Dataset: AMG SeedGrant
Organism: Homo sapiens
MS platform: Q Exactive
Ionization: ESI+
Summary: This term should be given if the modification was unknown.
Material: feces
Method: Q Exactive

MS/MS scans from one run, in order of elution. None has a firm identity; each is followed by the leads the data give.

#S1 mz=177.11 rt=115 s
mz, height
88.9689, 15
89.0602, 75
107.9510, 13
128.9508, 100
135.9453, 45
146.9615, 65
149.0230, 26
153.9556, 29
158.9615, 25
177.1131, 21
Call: The ion at 89.0602 would be the monomer if this is a proton-bound dimer.

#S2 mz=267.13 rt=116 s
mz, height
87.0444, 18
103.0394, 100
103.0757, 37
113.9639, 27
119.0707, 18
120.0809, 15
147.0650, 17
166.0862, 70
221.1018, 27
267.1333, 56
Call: Low-mass fragments fit 119.0707 C5H11O3+, 103.0757 C5H11O2+, 103.0394 C4H7O3+, 87.0444 C4H7O2+.

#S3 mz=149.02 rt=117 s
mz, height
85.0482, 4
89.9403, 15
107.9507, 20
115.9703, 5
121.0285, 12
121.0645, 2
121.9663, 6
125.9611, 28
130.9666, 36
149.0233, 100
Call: Likely inorganic or metal-containing ion.
